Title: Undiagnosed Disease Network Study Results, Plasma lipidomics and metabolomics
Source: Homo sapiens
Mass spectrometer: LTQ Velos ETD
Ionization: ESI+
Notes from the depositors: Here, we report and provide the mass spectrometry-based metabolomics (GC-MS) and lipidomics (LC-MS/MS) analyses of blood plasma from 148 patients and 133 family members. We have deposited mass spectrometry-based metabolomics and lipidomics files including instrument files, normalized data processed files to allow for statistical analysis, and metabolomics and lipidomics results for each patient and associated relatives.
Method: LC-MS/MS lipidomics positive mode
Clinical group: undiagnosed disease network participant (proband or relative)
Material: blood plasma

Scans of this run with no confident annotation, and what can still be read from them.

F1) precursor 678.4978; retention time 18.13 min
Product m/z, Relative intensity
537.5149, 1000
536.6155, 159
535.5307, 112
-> Reads as inorganic or metal-containing ion. This scan alone may not settle the call. Estimated probability 0.78.

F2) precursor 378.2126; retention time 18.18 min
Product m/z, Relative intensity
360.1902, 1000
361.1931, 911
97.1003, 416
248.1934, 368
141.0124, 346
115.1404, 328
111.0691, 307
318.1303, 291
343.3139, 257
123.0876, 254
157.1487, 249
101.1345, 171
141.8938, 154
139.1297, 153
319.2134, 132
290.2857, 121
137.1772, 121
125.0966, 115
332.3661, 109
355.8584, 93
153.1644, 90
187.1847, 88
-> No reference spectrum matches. No formula scored well. By mass alone: 153.1644 C11H21+, 125.0966 C8H13O+.

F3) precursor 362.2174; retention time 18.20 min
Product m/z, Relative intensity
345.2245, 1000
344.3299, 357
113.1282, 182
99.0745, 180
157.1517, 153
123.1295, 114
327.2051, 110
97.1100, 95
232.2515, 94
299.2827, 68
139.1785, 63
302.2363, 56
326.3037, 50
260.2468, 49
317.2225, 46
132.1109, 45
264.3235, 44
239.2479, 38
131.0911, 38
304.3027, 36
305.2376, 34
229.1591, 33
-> Ion formula C17H32NO7+; adduct and structure open. This scan alone may not settle the call.

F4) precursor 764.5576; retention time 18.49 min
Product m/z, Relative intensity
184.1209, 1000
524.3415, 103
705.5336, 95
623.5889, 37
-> Ion formula probably C44H79NO7P+. Some main peaks are unassigned, so the spectrum may be mixed.

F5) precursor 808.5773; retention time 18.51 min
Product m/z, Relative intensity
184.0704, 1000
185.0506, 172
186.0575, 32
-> Ion formula probably C46H81NO8P+. What was isolated is the M+2 isotope of that ion.

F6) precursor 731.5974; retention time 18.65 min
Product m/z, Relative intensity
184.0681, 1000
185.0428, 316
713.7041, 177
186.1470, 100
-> Ion formula probably C41H82N2O6P+. What was isolated is the M+2 isotope of that ion.

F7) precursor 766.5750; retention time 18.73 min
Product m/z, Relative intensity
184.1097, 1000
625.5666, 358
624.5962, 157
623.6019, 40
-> Ion formula probably C44H81NO7P+. Class: Glycerophospholipids. Estimated probability 0.84.

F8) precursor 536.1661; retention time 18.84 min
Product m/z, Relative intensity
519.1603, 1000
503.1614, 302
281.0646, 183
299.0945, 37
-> Reads as siloxane background ion. This scan alone may not settle the call. Estimated probability 0.93.

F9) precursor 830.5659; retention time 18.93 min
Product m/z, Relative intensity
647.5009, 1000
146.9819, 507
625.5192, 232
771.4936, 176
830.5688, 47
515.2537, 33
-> Ion C46H82NNaO8P+, likely [M+Na]+ of C46H82NO8P; structure open. Class: Glycerophospholipids. Estimated probability 0.78.

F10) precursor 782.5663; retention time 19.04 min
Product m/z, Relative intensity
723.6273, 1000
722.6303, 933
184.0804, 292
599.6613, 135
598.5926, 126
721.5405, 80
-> Ion formula probably C44H81NO8P+. This scan alone may not settle the call. Some main peaks are unassigned, so the spectrum may be mixed.

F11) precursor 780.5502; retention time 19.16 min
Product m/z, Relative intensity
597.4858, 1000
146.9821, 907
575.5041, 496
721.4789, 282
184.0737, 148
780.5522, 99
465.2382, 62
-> Ion C42H80NNaO8P+, likely [M+Na]+ of C42H80NO8P; structure open. Class: Glycerophospholipids. Estimated probability 0.83.

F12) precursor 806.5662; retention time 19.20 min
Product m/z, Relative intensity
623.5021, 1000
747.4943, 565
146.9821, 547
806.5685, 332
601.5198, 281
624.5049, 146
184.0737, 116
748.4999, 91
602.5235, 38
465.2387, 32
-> Ion formula probably C44H82NNaO8P+. Class: Glycerophospholipids. Estimated probability 0.74.

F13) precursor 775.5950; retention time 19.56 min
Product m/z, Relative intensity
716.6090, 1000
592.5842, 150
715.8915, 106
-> Ion formula probably C42H84N2O8P+. This scan alone may not settle the call.

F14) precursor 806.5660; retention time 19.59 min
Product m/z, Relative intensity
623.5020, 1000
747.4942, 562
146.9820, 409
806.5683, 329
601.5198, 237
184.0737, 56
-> Probably PC 36:3, C44H82NO8P, as [M+Na]+. Estimated probability 0.84.

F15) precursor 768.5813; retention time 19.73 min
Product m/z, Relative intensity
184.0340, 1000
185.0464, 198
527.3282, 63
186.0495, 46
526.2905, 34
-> Ion formula probably C44H81NO7P+. What was isolated is the M+2 isotope of that ion.

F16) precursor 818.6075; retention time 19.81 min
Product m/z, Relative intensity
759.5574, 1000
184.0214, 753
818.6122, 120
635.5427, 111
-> Probably PC O-40:7, C48H84NO7P, as [M+H]+. This scan alone may not settle the call. Estimated probability 0.74.

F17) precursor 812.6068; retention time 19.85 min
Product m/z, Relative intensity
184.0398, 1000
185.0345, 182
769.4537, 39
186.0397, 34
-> Ion formula probably C46H85NO8P+. What was isolated is the M+2 isotope of that ion. Estimated probability 0.57.

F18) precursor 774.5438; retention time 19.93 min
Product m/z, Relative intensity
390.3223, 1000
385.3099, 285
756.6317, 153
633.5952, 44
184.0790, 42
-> Ion formula probably C45H77NO7P+.

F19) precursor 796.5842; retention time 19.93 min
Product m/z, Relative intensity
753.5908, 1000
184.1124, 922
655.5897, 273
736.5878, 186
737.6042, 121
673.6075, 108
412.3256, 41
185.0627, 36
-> Ion formula probably C45H83NO8P+.

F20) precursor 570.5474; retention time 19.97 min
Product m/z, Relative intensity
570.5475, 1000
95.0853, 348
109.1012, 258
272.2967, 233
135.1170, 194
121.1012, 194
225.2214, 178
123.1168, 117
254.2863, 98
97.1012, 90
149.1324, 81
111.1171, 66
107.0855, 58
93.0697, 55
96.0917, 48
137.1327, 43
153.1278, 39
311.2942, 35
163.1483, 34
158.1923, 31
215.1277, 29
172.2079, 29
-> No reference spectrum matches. No formula scored well. By mass alone: 149.1324 C11H17+, 135.1170 C10H15+, 123.1168 C9H15+, 121.1012 C9H13+, 111.1171 C8H15+, 109.1012 C8H13+, 97.1012 C7H13+, 95.0853 C7H11+.

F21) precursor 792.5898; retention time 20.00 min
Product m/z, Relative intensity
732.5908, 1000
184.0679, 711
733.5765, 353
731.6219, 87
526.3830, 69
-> Ion formula probably C46H83NO7P+.

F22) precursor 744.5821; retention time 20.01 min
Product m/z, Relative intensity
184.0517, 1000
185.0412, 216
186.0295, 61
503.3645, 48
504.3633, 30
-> A weak lead: PC O-34:3, C42H80NO7P, [M+H]+. What was isolated is the M+2 isotope of that ion. Estimated probability 0.61.
